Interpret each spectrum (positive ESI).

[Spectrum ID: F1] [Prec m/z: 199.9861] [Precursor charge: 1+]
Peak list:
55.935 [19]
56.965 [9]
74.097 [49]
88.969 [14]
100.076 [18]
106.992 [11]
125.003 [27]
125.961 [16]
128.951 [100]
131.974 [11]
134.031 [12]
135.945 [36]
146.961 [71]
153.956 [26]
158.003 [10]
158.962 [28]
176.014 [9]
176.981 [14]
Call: Likely inorganic or metal-containing ion. Estimated probability 0.80. Elutes at 2.9 min.

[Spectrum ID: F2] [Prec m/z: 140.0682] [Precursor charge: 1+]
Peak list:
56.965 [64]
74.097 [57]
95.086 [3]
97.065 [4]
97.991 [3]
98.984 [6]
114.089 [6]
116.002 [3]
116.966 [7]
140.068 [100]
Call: Formula: undetermined. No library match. Elutes at 2.9 min.

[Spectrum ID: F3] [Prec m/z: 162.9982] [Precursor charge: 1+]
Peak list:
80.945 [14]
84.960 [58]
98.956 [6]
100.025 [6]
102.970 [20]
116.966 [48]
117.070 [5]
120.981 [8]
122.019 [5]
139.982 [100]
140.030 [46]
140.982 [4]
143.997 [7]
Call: Likely inorganic or metal-containing ion. Estimated probability 0.80. Elutes at 2.9 min.

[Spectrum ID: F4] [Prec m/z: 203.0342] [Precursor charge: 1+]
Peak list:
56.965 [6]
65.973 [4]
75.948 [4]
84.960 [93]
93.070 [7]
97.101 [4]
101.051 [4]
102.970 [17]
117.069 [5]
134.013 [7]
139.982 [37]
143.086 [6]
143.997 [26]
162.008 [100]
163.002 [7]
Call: Reads as calcium adduct ion (CaC5H11N2O4+). Estimated probability 0.66. Elutes at 2.9 min.

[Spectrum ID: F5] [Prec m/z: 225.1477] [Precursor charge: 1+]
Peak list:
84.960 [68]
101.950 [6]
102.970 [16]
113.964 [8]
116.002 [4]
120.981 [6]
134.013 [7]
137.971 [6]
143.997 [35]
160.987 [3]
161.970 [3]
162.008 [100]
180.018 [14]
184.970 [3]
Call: Ion formula probably C13H21O3+. A better scan would help confirm this. Much of the strong signal is not assigned to this ion. Elutes at 2.9 min.

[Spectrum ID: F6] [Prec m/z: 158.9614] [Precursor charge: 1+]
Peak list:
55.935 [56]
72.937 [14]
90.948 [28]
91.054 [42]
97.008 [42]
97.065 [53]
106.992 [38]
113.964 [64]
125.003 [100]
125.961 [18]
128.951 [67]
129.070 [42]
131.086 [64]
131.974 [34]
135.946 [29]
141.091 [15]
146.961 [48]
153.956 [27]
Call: Reads as iron adduct ion (FeC3H5NO3+). Estimated probability 0.97. Elutes at 3.0 min.

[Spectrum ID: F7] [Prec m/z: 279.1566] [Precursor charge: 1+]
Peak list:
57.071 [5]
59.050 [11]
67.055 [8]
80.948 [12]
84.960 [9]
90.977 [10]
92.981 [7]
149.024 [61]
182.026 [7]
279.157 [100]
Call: Ion formula probably C14H24NaO4+. This ion alone may not settle the call. Elutes at 3.0 min.

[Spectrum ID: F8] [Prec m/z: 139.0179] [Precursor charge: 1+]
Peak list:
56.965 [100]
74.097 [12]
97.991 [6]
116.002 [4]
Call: Likely inorganic or metal-containing ion. Estimated probability 0.80. Elutes at 3.0 min.

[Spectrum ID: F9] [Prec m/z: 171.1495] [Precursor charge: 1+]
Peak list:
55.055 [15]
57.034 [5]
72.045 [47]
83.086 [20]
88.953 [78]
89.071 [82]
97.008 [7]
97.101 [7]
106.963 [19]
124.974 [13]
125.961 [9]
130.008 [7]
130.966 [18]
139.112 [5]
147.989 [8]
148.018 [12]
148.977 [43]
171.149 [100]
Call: C9H19N2O+; most likely C9H18N2O as [M+H]+. No structure assigned. Elutes at 3.0 min.

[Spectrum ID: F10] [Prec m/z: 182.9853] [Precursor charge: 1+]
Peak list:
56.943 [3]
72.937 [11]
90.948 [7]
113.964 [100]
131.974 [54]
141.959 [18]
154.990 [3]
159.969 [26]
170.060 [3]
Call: Likely inorganic or metal-containing ion. Estimated probability 0.80. Elutes at 3.0 min.

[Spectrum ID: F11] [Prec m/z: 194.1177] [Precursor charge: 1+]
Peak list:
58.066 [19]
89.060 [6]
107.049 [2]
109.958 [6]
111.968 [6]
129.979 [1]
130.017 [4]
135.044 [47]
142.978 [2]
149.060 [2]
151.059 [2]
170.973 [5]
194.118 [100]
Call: [M]+ of C11H16NO2; best candidate, uncertain: (4-carboxyphenyl)methyl-trimethylazanium, C[N+](C)(C)Cc1ccc(C(=O)O)cc1. Estimated probability 0.54. Elutes at 3.0 min.
Peak assignments: 58.066 = C3H8N+ | 107.049 = C7H7O+ | 135.044 = C8H7O2+ | 149.060 = C9H9O2+ | 194.118 = C11H16NO2+ precursor
Candidates for C11H16NO2 [M]+, with the chance of each: (4-carboxyphenyl)methyl-trimethylazanium, C[N+](C)(C)Cc1ccc(C(=O)O)cc1, p=0.54 | (3-carboxyphenyl)methyl-trimethylazanium, C[N+](C)(C)Cc1cccc(C(=O)O)c1, p=0.06 | other, p=0.40

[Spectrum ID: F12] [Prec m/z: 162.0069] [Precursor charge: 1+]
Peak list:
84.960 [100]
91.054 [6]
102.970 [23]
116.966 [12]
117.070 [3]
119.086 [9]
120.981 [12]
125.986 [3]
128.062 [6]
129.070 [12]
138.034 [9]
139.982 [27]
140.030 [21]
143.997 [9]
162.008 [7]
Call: Likely inorganic or metal-containing ion. Estimated probability 0.80. Elutes at 3.1 min.

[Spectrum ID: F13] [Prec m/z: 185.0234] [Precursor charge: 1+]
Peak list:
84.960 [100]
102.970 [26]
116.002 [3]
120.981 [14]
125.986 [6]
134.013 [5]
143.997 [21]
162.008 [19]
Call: Reads as calcium adduct ion (CaC5H9N2O3+). Estimated probability 0.93. Elutes at 3.1 min.

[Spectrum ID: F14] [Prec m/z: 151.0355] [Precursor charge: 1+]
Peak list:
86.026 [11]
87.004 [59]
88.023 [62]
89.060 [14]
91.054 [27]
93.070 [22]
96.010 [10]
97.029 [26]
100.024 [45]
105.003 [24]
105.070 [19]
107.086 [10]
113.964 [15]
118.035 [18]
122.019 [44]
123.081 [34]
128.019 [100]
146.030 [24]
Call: By mass alone: 97.029 C5H5O2+. Formula: undetermined. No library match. Elutes at 3.1 min.

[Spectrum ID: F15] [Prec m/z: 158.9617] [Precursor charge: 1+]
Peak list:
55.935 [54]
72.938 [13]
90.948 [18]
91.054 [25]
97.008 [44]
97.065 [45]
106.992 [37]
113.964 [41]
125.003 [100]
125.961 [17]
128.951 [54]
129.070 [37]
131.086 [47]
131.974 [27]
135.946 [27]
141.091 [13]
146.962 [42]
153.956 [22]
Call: Reads as iron adduct ion (FeC3H5NO3+). Estimated probability 0.97. Elutes at 3.1 min.

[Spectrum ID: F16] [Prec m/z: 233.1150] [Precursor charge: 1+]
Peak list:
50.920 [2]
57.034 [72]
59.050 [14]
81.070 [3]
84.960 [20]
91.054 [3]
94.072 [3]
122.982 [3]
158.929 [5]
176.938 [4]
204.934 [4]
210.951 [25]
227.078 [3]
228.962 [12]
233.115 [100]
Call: Likely inorganic or metal-containing ion. Estimated probability 0.80. Elutes at 3.1 min.

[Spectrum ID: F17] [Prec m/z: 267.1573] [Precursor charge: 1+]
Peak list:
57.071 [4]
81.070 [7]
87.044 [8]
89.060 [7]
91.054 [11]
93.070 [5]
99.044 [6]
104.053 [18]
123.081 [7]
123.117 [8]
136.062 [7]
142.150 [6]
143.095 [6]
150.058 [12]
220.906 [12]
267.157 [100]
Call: By mass alone: 123.117 C9H15+, 123.081 C8H11O+, 93.070 C7H9+, 89.060 C4H9O2+, 87.044 C4H7O2+, 81.070 C6H9+, 57.071 C4H9+. Commonly read as 89.060 (polyethylene glycol unit), though other structures fit. Formula: undetermined. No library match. Elutes at 3.1 min.

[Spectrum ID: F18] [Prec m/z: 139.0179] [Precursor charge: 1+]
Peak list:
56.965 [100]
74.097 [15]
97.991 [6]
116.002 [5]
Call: Likely inorganic or metal-containing ion. Estimated probability 0.80. Elutes at 3.2 min.

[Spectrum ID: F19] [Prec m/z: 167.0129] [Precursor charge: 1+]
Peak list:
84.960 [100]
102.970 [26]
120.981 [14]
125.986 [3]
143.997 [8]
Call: Likely inorganic or metal-containing ion. Estimated probability 0.80. Elutes at 3.2 min.

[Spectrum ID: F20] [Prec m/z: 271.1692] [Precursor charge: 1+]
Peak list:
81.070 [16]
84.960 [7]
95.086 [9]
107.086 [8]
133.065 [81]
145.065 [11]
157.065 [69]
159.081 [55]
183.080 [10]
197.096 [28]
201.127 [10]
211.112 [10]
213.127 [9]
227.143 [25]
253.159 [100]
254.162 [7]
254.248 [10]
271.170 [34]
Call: Likely Estrone, CC12CCC3c4ccc(O)cc4CCC3C1CCC2=O or a close isomer (C18H22O2, [M+H]+). Class: Steroids and steroid derivatives. Estimated probability 0.80. Elutes at 3.2 min.
Peak assignments: 81.070 = C6H9+ | 95.086 = C7H11+ | 107.086 = C8H11+ | 133.065 = C9H9O+ | 145.065 = C10H9O+ | 157.065 = C11H9O+ | 159.081 = C11H11O+ | 183.080 = C13H11O+ | 197.096 = C14H13O+ | 201.127 = C14H17O+ | 211.112 = C15H15O+ | 213.127 = C15H17O+ | 227.143 = C16H19O+ | 253.159 = C18H21O+ | 271.170 = C18H23O2+ precursor
Candidates for C18H22O2 [M+H]+, with the chance of each: Estrone, CC12CCC3c4ccc(O)cc4CCC3C1CCC2=O, p=0.26 | CC12CCC(=O)C1C1CCc3cc(O)ccc3C1CC2, p=0.05 | CC12CCC3c4ccc(O)cc4CCC3C1CC(=O)C2, p=0.03 | CC12CCC3c4ccc(O)cc4CCC3C1CC1OC12, p=0.03 | other, p=0.63

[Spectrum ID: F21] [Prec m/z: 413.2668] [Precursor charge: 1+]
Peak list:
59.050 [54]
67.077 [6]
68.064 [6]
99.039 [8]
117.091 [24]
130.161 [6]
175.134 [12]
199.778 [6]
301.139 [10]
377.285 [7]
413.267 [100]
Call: C24H38NaO4+; most likely C24H38O4 as [M+Na]+. No structure assigned. Class: Benzene and substituted derivatives. Estimated probability 0.74. Elutes at 3.2 min.
Peak assignments: 59.050 = C3H7O+ | 117.091 = C6H13O2+ | 175.134 = C9H19O3+ | 413.267 = C24H38NaO4+ precursor
Candidates for C24H38O4 [M+Na]+, with the chance of each: Diisooctyl phthalate, CC(C)CCCCCOC(=O)c1ccccc1C(=O)OCCCCCC(C)C, p=0.29 | Dioctyl Phthalate, CCCCCCCCOC(=O)c1ccccc1C(=O)OCCCCCCCC, p=0.04 | other, p=0.67

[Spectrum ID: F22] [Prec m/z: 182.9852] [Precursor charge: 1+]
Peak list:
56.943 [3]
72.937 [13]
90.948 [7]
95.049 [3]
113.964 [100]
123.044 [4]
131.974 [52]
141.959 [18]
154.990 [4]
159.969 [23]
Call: Likely inorganic or metal-containing ion. Estimated probability 0.80. Elutes at 3.2 min.

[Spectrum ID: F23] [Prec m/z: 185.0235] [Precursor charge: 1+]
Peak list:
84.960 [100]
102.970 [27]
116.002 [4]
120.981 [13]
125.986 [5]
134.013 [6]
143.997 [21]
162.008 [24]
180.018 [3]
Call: Reads as calcium adduct ion (CaC5H9N2O3+). Estimated probability 0.93. Elutes at 3.3 min.

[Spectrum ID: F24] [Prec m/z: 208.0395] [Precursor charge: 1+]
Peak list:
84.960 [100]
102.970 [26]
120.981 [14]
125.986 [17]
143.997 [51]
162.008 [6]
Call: Reads as calcium adduct ion (CaC7H10N3O2+). Estimated probability 0.80. Elutes at 3.3 min.

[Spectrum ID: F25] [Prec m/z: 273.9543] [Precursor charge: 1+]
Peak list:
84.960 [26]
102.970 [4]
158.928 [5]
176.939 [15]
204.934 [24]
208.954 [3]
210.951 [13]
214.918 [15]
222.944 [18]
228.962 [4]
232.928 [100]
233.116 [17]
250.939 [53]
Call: Likely inorganic or metal-containing ion. Estimated probability 0.80. Elutes at 3.3 min.

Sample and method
Source: Homo sapiens
MS platform: Q Exactive
Study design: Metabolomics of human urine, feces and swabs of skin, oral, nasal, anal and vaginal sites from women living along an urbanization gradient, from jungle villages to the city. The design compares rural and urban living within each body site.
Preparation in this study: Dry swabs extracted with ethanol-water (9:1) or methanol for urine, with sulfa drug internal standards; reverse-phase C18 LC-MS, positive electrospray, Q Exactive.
Method: C18 positive ESI, Q Exactive
Run type: standard
Material: standard mix of compounds
Data set: Amerindians UrbanizationGradient
Accession: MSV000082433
